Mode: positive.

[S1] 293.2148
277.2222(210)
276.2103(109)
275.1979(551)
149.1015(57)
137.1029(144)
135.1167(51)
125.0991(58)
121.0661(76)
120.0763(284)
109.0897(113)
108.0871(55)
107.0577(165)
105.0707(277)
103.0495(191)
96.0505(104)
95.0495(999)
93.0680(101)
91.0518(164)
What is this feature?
C18H29O3+; most likely C18H28O3 as [M+H]+. No structure assigned. RT = 1124 s

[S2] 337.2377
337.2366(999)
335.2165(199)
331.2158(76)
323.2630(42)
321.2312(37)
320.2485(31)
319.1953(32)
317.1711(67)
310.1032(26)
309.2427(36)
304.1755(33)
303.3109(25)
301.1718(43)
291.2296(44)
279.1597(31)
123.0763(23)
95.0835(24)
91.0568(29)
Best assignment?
Ion formula probably C18H34NaO4+. RT = 1126 s

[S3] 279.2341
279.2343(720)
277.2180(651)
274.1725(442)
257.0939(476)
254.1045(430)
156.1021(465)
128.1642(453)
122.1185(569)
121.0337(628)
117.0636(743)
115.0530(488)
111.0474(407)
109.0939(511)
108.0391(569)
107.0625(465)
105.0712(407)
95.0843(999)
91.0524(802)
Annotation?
The ion is C18H31O2+. Some main peaks are unassigned, so the spectrum may be mixed. RT = 1127 s

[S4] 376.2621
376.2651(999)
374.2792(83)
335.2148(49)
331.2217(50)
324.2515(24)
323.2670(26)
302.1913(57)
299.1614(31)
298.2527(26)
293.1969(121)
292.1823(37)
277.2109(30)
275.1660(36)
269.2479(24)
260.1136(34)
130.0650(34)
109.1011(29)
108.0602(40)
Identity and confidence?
Low-mass fragments fit 130.0650 C9H8N+, 109.1011 C8H13+. Commonly read as 130.0650 (indole methylene), though other structures fit. Formula: undetermined. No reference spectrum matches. RT = 1130 s

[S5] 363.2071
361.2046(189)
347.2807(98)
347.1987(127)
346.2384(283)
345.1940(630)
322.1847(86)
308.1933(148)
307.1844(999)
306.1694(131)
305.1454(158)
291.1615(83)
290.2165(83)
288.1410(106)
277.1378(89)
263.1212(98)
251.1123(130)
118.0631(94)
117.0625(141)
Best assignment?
Precursor loses H2O to 345.1940. Formula: undetermined. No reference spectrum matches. RT = 1140 s

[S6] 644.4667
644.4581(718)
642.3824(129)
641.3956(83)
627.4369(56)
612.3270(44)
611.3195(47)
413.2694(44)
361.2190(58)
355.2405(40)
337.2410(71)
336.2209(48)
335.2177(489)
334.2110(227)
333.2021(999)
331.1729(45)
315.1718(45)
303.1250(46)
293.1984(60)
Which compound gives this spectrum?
Formula candidates: C37H62N3O6+ (score 0.08, explains 79%). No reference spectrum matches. RT = 1145 s

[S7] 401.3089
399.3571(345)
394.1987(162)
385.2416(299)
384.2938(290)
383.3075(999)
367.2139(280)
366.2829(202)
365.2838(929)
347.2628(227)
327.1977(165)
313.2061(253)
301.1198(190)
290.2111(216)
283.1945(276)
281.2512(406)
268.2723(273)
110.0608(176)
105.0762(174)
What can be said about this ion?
Ion formula probably C26H41O3+. Some main peaks are unassigned, so the spectrum may be mixed. RT = 1146 s

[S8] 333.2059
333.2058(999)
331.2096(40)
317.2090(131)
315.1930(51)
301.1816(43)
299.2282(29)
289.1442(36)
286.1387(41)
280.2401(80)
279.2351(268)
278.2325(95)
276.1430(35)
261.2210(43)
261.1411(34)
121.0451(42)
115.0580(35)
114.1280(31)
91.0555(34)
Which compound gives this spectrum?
Ion formula probably C18H30NaO4+. RT = 1149 s

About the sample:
Instrument: micrOTOF-Q II
Preparation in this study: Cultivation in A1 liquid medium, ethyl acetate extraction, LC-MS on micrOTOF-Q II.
Extract: ethyl acetate
Material: culture extract
Medium: A1 liquid medium
Run type: medium control
Data set: Dataset Creation from GNPS Molcular Networking - LOTE03
Keywords: Marine, Bacteria
Repository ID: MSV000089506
